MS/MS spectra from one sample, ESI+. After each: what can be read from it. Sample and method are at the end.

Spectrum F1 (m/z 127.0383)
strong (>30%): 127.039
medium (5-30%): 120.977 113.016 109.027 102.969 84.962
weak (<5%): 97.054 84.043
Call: Reads as inorganic or metal-containing ion. Retention 0.6 min.

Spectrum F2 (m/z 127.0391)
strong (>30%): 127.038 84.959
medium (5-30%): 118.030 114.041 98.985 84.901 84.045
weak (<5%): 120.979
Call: Best ion formula, uncertain: C6H7O3+. The call may need more than this one scan. Retention 0.6 min.

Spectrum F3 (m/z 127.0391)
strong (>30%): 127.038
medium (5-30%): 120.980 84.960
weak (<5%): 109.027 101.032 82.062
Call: Best ion formula, uncertain: C6H7O3+. Retention 0.6 min.

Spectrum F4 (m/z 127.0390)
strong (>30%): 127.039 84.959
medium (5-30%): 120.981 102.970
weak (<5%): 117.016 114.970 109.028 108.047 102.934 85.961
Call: Best ion formula, uncertain: C6H7O3+. Retention 0.7 min.

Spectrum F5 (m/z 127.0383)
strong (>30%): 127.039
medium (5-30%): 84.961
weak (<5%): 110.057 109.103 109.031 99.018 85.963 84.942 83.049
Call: Composition C6H7O3+; not identified further. Retention 0.9 min.

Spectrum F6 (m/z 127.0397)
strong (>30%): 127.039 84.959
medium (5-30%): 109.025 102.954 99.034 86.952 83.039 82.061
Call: Best ion formula, uncertain: C6H7O3+. Retention 1.4 min.

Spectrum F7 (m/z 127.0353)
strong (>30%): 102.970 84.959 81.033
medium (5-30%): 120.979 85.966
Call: Reads as inorganic or metal-containing ion. A better scan would help confirm this. Retention 1.5 min.

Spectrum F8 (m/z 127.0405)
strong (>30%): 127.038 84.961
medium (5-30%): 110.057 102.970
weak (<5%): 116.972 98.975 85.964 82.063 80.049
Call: Reads as inorganic or metal-containing ion. Retention 1.7 min.

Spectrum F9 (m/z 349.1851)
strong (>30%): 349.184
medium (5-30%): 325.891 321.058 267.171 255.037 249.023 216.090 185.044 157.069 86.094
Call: Best ion formula, uncertain: C14H30NaO8+. Another ion of the same compound would help confirm this. Retention 2.1 min.

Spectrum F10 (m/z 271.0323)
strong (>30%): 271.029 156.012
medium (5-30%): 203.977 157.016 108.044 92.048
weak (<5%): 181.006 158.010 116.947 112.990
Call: Tentatively sulfamethizole, Cc1nnc(NS(=O)(=O)c2ccc(N)cc2)s1 (C9H10N4O2S2, [M+H]+). A better scan would help confirm this. Retention 2.2 min.
Fragment ions: m/z 271.029 C9H11N4O2S2+ precursor; m/z 181.006 C7H5N2O2S+ (loss of C2H6N2S); m/z 156.012 C6H6NO2S+ (loss of C3H5N3S); m/z 108.044 C6H6NO+ (loss of C3H5N3OS2)
Chance of each structure for C9H10N4O2S2 [M+H]+: 52% sulfamethizole, Cc1nnc(NS(=O)(=O)c2ccc(N)cc2)s1; 48% none of these

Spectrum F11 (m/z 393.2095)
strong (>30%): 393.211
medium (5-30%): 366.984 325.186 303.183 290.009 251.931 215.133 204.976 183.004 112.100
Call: Composition C16H34NaO9+; not identified further. Another ion of the same compound would help confirm this. Retention 2.3 min.

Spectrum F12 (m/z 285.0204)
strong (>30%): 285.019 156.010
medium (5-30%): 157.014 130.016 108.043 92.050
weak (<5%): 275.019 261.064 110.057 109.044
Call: [M+H]+ of C10H9ClN4O2S, probably Sulfachloropyridazine, Nc1ccc(S(=O)(=O)Nc2ccc(Cl)nn2)cc1. Class: Benzene and substituted derivatives. A better scan would help confirm this. Retention 2.5 min.
Fragment ions: m/z 285.019 C10H10ClN4O2S+ precursor; m/z 130.016 C4H5ClN3+ (*Nc1ccc(Cl)nn1); m/z 92.050 C6H6N+ (*c1ccc(N)cc1)
Chance of each structure for C10H9ClN4O2S [M+H]+: 77% Sulfachloropyridazine, Nc1ccc(S(=O)(=O)Nc2ccc(Cl)nn2)cc1; 10% Sulfaclozine, Nc1ccc(S(=O)(=O)Nc2cncc(Cl)n2)cc1; 13% none of these

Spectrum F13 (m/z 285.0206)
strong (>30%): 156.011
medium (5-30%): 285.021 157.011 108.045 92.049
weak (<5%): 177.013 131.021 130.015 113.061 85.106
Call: [M+H]+ of C10H9ClN4O2S, probably Sulfachloropyridazine, Nc1ccc(S(=O)(=O)Nc2ccc(Cl)nn2)cc1. Retention 2.5 min.
Fragment ions: m/z 285.021 C10H10ClN4O2S+ precursor; m/z 156.011 C6H6NO2S+ (*S(=O)(=O)c1ccc(N)cc1); m/z 108.045 C6H6NO+ (loss of C4H4ClN3OS); m/z 92.049 C6H6N+ (*c1ccc(N)cc1)
Chance of each structure for C10H9ClN4O2S [M+H]+: 88% Sulfachloropyridazine, Nc1ccc(S(=O)(=O)Nc2ccc(Cl)nn2)cc1; 4% Sulfaclozine, Nc1ccc(S(=O)(=O)Nc2cncc(Cl)n2)cc1; 8% none of these

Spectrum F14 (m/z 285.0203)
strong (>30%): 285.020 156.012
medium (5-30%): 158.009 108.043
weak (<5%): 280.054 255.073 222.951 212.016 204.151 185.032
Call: Tentatively Sulfaclozine, Nc1ccc(S(=O)(=O)Nc2cncc(Cl)n2)cc1 (C10H9ClN4O2S, [M+H]+). A better scan would help confirm this. Retention 2.6 min.
Fragment ions: m/z 285.020 C10H10ClN4O2S+ precursor; m/z 156.012 C6H6NO2S+ (loss of C4H4ClN3)
Chance of each structure for C10H9ClN4O2S [M+H]+: 54% Sulfaclozine, Nc1ccc(S(=O)(=O)Nc2cncc(Cl)n2)cc1; 29% Sulfachloropyridazine, Nc1ccc(S(=O)(=O)Nc2ccc(Cl)nn2)cc1; 4% sulfachlorpyrazine, Nc1ccc(S(=O)(=O)Nc2cnc(Cl)cn2)cc1; 13% none of these

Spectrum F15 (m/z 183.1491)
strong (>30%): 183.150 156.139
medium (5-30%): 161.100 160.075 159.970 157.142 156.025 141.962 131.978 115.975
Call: C10H19N2O+; most likely C10H18N2O as [M+H]+. No structure assigned. Retention 3.0 min.
Fragment ions: m/z 183.150 C10H19N2O+ precursor; m/z 156.139 C9H18NO+ (loss of HCN)

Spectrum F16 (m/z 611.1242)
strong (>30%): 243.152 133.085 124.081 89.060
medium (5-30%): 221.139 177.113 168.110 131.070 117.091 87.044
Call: Low-mass fragments fit 89.060 C4H9O2+, 87.044 C4H7O2+. Commonly read as 89.060 (polyethylene glycol unit), though other structures fit. No formula scored well. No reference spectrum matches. Retention 4.1 min.

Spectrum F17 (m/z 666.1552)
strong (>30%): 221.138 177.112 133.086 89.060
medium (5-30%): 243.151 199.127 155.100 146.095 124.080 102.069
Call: Low-mass fragments fit 89.060 C4H9O2+. Commonly read as 89.060 (polyethylene glycol unit), though other structures fit. No formula scored well. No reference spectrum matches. Retention 4.1 min.

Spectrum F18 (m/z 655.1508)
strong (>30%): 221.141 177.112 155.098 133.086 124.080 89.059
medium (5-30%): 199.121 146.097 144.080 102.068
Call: Low-mass fragments fit 146.097 C10H12N+, 89.059 C4H9O2+. Commonly read as 89.059 (polyethylene glycol unit), though other structures fit. No formula scored well. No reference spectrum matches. Retention 4.1 min.

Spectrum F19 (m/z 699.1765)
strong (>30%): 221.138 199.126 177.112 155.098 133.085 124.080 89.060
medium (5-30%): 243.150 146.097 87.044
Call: Low-mass fragments fit 146.097 C10H12N+, 89.060 C4H9O2+, 87.044 C4H7O2+. Commonly read as 89.060 (polyethylene glycol unit), though other structures fit. No formula scored well. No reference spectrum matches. Retention 4.2 min.

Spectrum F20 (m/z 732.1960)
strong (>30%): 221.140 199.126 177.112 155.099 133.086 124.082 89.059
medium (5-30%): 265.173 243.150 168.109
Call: Best ion formula, uncertain: C37H34NO15+. A better scan would help confirm this. Retention 4.2 min.
Fragment ions: m/z 177.112 C8H17O4+; m/z 133.086 C6H13O3+; m/z 89.059 C4H9O2+

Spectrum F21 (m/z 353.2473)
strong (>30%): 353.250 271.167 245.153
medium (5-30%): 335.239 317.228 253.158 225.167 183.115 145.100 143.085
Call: Composition C24H33O2+; not identified further. Possibly formed in the source. Retention 4.2 min.

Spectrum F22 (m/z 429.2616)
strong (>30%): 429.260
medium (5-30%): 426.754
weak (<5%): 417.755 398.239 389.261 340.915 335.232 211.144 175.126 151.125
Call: Best ion formula, uncertain: C24H38NaO5+. A better scan would help confirm this. Retention 4.2 min.

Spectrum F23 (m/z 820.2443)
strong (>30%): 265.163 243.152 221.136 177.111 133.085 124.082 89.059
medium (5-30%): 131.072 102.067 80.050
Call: Low-mass fragments fit 89.059 C4H9O2+, 80.050 C5H6N+. Commonly read as 89.059 (polyethylene glycol unit), though other structures fit. No formula scored well. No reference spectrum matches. Retention 4.3 min.

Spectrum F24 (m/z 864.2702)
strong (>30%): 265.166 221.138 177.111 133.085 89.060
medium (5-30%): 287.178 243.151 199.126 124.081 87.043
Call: Low-mass fragments fit 89.060 C4H9O2+, 87.043 C4H7O2+. Commonly read as 89.060 (polyethylene glycol unit), though other structures fit. No formula scored well. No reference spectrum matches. Retention 4.3 min.

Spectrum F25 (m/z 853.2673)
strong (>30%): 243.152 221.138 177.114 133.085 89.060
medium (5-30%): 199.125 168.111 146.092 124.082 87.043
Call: Low-mass fragments fit 89.060 C4H9O2+, 87.043 C4H7O2+. Commonly read as 89.060 (polyethylene glycol unit), though other structures fit. No formula scored well. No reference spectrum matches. Retention 4.3 min.

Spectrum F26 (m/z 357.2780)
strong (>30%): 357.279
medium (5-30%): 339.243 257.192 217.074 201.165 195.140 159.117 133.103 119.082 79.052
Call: Best ion formula, uncertain: C24H37O2+. Retention 4.4 min.

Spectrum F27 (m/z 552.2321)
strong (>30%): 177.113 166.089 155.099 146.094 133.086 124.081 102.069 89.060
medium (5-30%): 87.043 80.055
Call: Low-mass fragments fit 89.060 C4H9O2+, 87.043 C4H7O2+. Commonly read as 89.060 (polyethylene glycol unit), though other structures fit. No formula scored well. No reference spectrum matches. Retention 4.4 min.

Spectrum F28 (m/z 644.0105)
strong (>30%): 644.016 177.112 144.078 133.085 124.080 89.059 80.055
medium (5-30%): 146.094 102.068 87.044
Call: Low-mass fragments fit 89.059 C4H9O2+, 87.044 C4H7O2+. Commonly read as 89.059 (polyethylene glycol unit), though other structures fit. No formula scored well. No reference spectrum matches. Retention 4.5 min.

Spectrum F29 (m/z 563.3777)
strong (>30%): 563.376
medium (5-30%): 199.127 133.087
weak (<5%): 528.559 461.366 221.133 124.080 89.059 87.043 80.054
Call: Composition C27H56NaO10+; not identified further. Another ion of the same compound would help confirm this. Retention 4.6 min.

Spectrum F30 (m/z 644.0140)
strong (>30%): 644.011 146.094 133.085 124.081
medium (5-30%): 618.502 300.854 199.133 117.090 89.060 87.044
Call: Low-mass fragments fit 89.060 C4H9O2+, 87.044 C4H7O2+. Commonly read as 89.060 (polyethylene glycol unit), though other structures fit. No formula scored well. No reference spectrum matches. Retention 4.6 min.

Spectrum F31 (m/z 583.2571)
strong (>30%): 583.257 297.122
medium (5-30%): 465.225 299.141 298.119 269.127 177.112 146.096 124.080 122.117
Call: Best ion formula, uncertain: C33H35N4O6+. Retention 4.7 min.
Fragment ions: m/z 583.257 C33H35N4O6+ precursor; m/z 298.119 C16H16N3O3+; m/z 297.122 C17H17N2O3+; m/z 269.127 C16H17N2O2+; m/z 146.096 C10H12N+

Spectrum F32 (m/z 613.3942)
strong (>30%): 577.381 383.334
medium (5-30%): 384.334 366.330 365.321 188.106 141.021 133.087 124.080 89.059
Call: Best ion formula, uncertain: C33H57O10+. A better scan would help confirm this. Some main peaks are unassigned, so the spectrum may be mixed. Retention 4.8 min.

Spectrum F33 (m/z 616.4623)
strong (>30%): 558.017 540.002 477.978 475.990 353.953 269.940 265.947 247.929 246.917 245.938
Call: Composition C30H66NO11+; not identified further. A better scan would help confirm this. Some main peaks are unassigned, so the spectrum may be mixed. Retention 4.9 min.

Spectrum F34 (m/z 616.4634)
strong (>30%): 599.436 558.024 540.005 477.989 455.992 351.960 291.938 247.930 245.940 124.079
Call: Best ion formula, uncertain: C30H66NO11+. A better scan would help confirm this. Some main peaks are unassigned, so the spectrum may be mixed. Retention 4.9 min.

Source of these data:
Sample origin: Homo sapiens
Instrument: impact
Study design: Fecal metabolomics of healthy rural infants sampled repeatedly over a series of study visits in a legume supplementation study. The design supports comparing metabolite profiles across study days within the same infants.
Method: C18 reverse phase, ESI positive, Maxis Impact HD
Clinical group: healthy
Time: day 12
Material: feces
Extract: ethanol-water (9:1)
Dataset: Malawi Legume Study
Tags: Stool, metabolomics
MassIVE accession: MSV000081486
